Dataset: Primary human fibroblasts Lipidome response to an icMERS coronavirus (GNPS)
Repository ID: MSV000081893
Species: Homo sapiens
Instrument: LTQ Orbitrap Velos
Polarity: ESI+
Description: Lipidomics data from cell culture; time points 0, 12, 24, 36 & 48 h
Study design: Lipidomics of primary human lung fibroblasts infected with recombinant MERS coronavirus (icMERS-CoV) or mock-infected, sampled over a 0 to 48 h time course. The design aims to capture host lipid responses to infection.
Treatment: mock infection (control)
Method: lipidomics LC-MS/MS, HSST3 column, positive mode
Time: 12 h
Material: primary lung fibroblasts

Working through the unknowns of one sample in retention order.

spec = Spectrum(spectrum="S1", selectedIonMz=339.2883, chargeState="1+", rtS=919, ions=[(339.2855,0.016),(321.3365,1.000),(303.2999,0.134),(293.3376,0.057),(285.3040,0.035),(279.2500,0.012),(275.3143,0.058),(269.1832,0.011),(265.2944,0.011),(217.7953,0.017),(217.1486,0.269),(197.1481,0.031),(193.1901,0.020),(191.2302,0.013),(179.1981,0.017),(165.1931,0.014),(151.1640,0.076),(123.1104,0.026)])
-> The ion is C21H39O3+. A better scan would help confirm this. Some main peaks are unassigned, so the spectrum may be mixed.

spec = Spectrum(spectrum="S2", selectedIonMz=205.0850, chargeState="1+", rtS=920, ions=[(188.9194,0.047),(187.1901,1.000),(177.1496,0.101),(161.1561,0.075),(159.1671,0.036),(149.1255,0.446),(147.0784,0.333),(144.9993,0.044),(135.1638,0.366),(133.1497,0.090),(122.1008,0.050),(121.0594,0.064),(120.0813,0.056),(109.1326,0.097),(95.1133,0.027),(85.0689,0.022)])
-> The ion is C12H13O3+. A better scan would help confirm this. Some main peaks are unassigned, so the spectrum may be mixed.

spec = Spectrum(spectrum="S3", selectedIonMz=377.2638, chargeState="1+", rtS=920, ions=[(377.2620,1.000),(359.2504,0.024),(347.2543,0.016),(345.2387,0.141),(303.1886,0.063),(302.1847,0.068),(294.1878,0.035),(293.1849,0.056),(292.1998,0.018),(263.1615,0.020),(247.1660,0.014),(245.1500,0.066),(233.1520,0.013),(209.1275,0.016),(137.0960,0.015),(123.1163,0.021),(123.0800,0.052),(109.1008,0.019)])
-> Neutral losses: CH2O to 347.2543, CH4O to 345.2387. Fragments with one fitting formula: 123.1163 C9H15+, 109.1008 C8H13+. Formula candidates: C18H37N2O6+ (score 0.49, explains 69%). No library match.

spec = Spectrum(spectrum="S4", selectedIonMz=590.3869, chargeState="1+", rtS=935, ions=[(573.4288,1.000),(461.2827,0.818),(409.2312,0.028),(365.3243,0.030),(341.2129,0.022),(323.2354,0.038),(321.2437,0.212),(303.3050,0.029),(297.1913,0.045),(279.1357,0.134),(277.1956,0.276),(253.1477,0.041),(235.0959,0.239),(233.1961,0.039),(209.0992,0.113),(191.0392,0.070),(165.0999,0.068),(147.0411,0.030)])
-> The ion is C30H56NO10+. A better scan would help confirm this. Some main peaks are unassigned, so the spectrum may be mixed.

spec = Spectrum(spectrum="S5", selectedIonMz=281.2462, rtS=940, ions=[(264.3148,0.062),(263.2375,1.000,"C18H31O+ (H2O lost)"),(253.2223,0.030),(245.2186,0.242),(235.1841,0.137),(225.2381,0.075),(223.2812,0.079),(221.1095,0.072),(211.1151,0.027),(207.0614,0.070),(205.1358,0.040),(181.1324,0.038),(179.2128,0.029),(169.1742,0.050),(155.1765,0.042),(153.1611,0.028),(151.1591,0.036),(123.0545,0.045)])
-> Ion formula probably C18H33O2+.

spec = Spectrum(spectrum="S6", selectedIonMz=334.1845, rtS=948, ions=[(334.1852,0.925,"C15H28NO7+ (precursor)"),(317.2830,0.481),(316.2528,0.213),(316.1961,0.262),(256.1401,1.000,"C9H22NO7+ (C6H6 lost)"),(255.1367,0.295),(219.1724,0.162),(149.0584,0.300,"C9H9O2+"),(131.0691,0.302,"C6H11O3+"),(123.1164,0.210,"C9H15+"),(115.0749,0.378,"C6H11O2+"),(114.0545,0.204),(113.0601,0.384,"C6H9O2+"),(109.1006,0.358,"C8H13+"),(101.0595,0.239,"C5H9O2+"),(99.0439,0.234,"C5H7O2+"),(97.0644,0.320,"C6H9O+"),(95.0854,0.273,"C7H11+")])
-> Ion formula probably C15H28NO7+. This spectrum alone may not be enough to confirm it.

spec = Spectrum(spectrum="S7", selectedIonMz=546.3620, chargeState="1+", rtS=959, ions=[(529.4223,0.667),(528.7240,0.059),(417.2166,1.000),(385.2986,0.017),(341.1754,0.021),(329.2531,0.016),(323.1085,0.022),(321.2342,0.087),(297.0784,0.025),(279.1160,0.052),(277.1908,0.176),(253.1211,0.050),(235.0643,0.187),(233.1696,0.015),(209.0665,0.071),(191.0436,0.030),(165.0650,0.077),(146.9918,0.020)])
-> Ion formula probably C28H52NO9+. A better scan would help confirm this. Some main peaks are unassigned, so the spectrum may be mixed.

spec = Spectrum(spectrum="S8", selectedIonMz=279.1583, chargeState="1+", rtS=959, ions=[(261.2206,0.067),(209.1526,0.023),(195.1373,0.022),(167.1050,0.022),(153.0906,0.022),(151.1478,0.018),(151.1116,0.020),(149.0228,1.000,"C8H5O3+"),(139.1113,0.026),(137.1320,0.017),(137.0950,0.028),(135.1161,0.024),(123.1166,0.033),(121.1007,0.037),(109.1010,0.059,"C8H13+"),(107.0852,0.018),(95.0852,0.040),(93.0697,0.017)])
-> Ion C16H23O4+, likely [M+H]+ of C16H22O4; structure open. Likely class: Benzene and substituted derivatives.
Candidates for C16H22O4 [M+H]+, with the chance of each: Dibutyl phthalate, CCCCOC(=O)c1ccccc1C(=O)OCCCC (30%); Diisobutyl phthalate, CC(C)COC(=O)c1ccccc1C(=O)OCC(C)C (7%); MEHP, CCCCC(CC)COC(=O)c1ccccc1C(=O)O (5%); other (58%)

spec = Spectrum(spectrum="S9", selectedIonMz=391.2842, chargeState="1+", rtS=991, ions=[(391.2853,0.335,"C24H39O4+ (precursor)"),(373.3027,0.082),(321.1838,0.332),(307.1840,0.158),(306.1802,0.077),(289.1765,0.071),(167.0333,0.108,"C8H7O4+"),(151.1483,0.050,"C11H19+"),(149.0582,0.037),(149.0229,1.000,"C8H5O3+"),(123.1164,0.149,"C9H15+"),(123.0800,0.073,"C8H11O+"),(121.1010,0.058,"C9H13+"),(117.0695,0.153,"C9H9+"),(116.1067,0.098),(109.1009,0.095,"C8H13+"),(102.0911,0.063),(95.0856,0.074,"C7H11+")])
-> Ion C24H39O4+, likely [M+H]+ of C24H38O4; structure open. Likely class: Benzene and substituted derivatives.
Candidates for C24H38O4 [M+H]+, with the chance of each: CCCCCCCCCCOC(=O)c1ccccc1C(=O)OC(CC)C(C)C (4%); Di-n-2-propylpentylphthalate, CCCC(CCC)COC(=O)c1ccccc1C(=O)OCC(CCC)CCC (4%); CCCCCCCCCCOC(=O)c1ccccc1C(=O)OC(C)C(C)(C)C (3%); other (89%)

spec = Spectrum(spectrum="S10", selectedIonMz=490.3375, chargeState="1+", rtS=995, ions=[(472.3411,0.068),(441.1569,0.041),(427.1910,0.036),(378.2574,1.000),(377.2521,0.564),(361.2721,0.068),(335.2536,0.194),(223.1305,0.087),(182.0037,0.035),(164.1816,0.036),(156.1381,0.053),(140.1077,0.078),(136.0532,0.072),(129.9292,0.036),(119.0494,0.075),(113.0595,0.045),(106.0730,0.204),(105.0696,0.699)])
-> Fragments with one fitting formula: 140.1077 C8H14NO+, 105.0696 C8H9+. No confident formula. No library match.

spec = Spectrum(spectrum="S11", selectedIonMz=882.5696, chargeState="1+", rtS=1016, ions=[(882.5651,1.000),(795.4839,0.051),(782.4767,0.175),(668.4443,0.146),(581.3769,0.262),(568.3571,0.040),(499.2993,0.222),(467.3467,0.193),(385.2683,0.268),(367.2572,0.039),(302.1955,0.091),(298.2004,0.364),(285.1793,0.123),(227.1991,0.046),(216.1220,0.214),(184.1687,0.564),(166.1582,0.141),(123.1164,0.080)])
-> Fragments with one fitting formula: 166.1582 C11H20N+, 123.1164 C9H15+. No confident formula. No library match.

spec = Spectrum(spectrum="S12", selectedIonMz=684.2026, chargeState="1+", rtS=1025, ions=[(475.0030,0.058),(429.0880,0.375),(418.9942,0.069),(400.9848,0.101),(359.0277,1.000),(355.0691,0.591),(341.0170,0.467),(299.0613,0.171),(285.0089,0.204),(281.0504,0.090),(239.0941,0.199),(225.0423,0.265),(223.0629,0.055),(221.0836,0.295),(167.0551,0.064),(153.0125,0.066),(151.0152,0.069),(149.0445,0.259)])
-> Reads as siloxane background ion.

spec = Spectrum(spectrum="S13", selectedIonMz=279.1591, chargeState="1+", rtS=1027, ions=[(261.2206,0.073),(261.1469,0.025),(243.2101,0.026),(167.1065,0.023),(163.1113,0.022),(149.1328,0.030),(149.0228,1.000,"C8H5O3+"),(139.1105,0.022),(137.1316,0.031),(137.0951,0.043,"C9H13O+"),(135.1164,0.029),(128.1148,0.023),(127.1113,0.071,"C8H15O+"),(123.1164,0.044,"C9H15+"),(123.0802,0.024),(121.1008,0.056,"C9H13+"),(109.1009,0.078,"C8H13+"),(95.0855,0.061,"C7H11+")])
-> Ion C16H23O4+, likely [M+H]+ of C16H22O4; structure open. Likely class: Benzene and substituted derivatives.
Candidates for C16H22O4 [M+H]+, with the chance of each: Dibutyl phthalate, CCCCOC(=O)c1ccccc1C(=O)OCCCC (30%); Diisobutyl phthalate, CC(C)COC(=O)c1ccccc1C(=O)OCC(C)C (7%); MEHP, CCCCC(CC)COC(=O)c1ccccc1C(=O)O (5%); other (58%)

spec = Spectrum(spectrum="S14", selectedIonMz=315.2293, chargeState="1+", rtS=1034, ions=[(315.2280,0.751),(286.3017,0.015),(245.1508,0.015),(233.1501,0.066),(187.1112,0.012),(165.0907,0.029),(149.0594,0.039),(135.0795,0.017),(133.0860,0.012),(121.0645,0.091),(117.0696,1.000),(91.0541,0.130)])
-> Formula candidates: C19H32NaO2+ (score 0.54, explains 88%); C21H31O2+ (score 0.13, explains 79%); C16H31N2O4+ (score 0.10, explains 92%). If right, neutral C19H32O2, [M+Na]+. Assuming C19H32NaO2+: main product ions: 233.1501 C13H22NaO2+, 121.0645 C8H9O+, 117.0696 C9H9+, 91.0541 C7H7+. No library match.

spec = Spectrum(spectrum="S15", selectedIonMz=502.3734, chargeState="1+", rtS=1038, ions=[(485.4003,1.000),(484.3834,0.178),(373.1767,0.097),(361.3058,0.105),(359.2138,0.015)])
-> The ion is C27H52NO7+. A better scan would help confirm this. Some main peaks are unassigned, so the spectrum may be mixed.

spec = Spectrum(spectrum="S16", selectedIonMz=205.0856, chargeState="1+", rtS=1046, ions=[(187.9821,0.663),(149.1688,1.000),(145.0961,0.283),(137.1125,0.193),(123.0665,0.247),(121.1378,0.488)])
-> The ion is C12H13O3+. A better scan would help confirm this. Some main peaks are unassigned, so the spectrum may be mixed.

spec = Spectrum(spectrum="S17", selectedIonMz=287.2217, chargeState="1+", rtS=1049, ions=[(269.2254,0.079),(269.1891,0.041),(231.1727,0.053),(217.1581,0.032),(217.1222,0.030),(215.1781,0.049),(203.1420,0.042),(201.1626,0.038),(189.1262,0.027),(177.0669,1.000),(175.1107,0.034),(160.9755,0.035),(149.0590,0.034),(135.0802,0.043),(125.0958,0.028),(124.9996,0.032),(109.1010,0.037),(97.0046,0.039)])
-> The ion is C16H31O4+. A better scan would help confirm this.

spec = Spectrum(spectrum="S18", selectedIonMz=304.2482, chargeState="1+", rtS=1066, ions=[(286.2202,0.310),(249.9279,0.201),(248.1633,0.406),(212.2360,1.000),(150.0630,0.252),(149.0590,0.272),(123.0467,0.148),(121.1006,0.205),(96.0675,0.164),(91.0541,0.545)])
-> Fragments with one fitting formula: 91.0541 C7H7+. Commonly read as 91.0541 (benzyl or tropylium), though other structures fit. No confident formula. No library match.

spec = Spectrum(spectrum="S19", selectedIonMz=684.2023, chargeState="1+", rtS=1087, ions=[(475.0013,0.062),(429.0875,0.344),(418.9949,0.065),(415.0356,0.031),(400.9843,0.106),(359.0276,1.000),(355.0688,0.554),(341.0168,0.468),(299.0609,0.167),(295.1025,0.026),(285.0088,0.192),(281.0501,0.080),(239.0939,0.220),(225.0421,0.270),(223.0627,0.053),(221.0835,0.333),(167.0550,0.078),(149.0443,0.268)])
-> Reads as siloxane background ion.

spec = Spectrum(spectrum="S20", selectedIonMz=279.1591, chargeState="1+", rtS=1090, ions=[(261.2210,0.059),(223.1684,0.031),(161.1322,0.020),(152.1064,0.028),(151.1477,0.022),(149.1327,0.025),(149.0229,1.000,"C8H5O3+"),(138.0912,0.042),(137.1317,0.022),(137.0955,0.035),(135.1162,0.028),(125.0952,0.020),(124.1115,0.042),(123.1164,0.043,"C9H15+"),(121.1010,0.047,"C9H13+"),(109.1010,0.063,"C8H13+"),(95.0854,0.063,"C7H11+"),(93.0699,0.022)])
-> Ion C16H23O4+, likely [M+H]+ of C16H22O4; structure open. Likely class: Benzene and substituted derivatives.
Candidates for C16H22O4 [M+H]+, with the chance of each: Dibutyl phthalate, CCCCOC(=O)c1ccccc1C(=O)OCCCC (30%); Diisobutyl phthalate, CC(C)COC(=O)c1ccccc1C(=O)OCC(C)C (7%); MEHP, CCCCC(CC)COC(=O)c1ccccc1C(=O)O (5%); other (58%)

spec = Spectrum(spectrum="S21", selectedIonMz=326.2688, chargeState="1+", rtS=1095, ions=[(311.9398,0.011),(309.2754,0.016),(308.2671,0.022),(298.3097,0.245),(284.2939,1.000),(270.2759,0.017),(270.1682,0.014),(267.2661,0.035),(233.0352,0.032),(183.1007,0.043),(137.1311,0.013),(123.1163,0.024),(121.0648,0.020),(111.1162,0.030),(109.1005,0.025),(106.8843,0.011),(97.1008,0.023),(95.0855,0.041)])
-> The ion is C19H36NO3+. A better scan would help confirm this.

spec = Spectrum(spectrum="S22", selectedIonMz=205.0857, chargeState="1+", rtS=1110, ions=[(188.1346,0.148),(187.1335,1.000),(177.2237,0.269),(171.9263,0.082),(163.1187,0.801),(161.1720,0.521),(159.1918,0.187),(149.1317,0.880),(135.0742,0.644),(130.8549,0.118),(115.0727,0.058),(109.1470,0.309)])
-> The ion is C12H13O3+. A better scan would help confirm this. Some main peaks are unassigned, so the spectrum may be mixed.

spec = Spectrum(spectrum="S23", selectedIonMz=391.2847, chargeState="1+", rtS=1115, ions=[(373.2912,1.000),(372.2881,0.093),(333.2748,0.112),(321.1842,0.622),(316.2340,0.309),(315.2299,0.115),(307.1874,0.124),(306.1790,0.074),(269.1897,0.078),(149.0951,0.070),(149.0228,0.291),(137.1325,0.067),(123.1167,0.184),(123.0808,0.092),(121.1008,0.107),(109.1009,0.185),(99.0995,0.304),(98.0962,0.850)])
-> Ion formula probably C24H39O4+. A better scan would help confirm this.

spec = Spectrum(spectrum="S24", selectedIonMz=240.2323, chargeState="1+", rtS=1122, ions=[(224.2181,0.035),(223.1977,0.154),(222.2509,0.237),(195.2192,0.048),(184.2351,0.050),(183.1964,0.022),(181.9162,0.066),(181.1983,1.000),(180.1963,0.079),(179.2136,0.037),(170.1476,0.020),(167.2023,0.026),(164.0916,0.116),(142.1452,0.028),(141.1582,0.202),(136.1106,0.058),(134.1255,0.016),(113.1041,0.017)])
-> Ion formula probably C15H30NO+. A better scan would help confirm this. Some main peaks are unassigned, so the spectrum may be mixed.

spec = Spectrum(spectrum="S25", selectedIonMz=560.3799, chargeState="1+", rtS=1127, ions=[(417.2109,0.013),(305.2465,0.039),(291.2309,0.225,"C19H31O2+"),(261.2207,0.028),(247.2047,0.146,"C17H27O+"),(235.1167,0.041,"C10H19O6+"),(209.1164,0.071,"C12H17O3+"),(191.1036,0.017),(191.0920,0.020),(177.1111,0.019),(165.0904,0.187,"C10H13O2+"),(163.1110,0.016),(149.0955,0.021),(147.0800,0.048,"C10H11O+"),(147.0647,0.082,"C6H11O4+"),(133.0855,0.102,"C6H13O3+"),(121.0644,0.152,"C8H9O+"),(103.0387,1.000,"C4H7O3+")])
-> Tentatively CCCCCCCCCc1ccc(OCCOCCOCCOCCOCCOCCOCC(=O)O)cc1 or a related isomer (C29H50O9, [M+NH4]+).
Candidates for C29H50O9 [M+NH4]+, with the chance of each: CCCCCCCCCc1ccc(OCCOCCOCCOCCOCCOCCOCC(=O)O)cc1 (13%); CCC(C)CCC(CC)c1ccc(OCCOCCOCCOCCOCCOCCOCC(=O)O)cc1 (6%); other (81%)
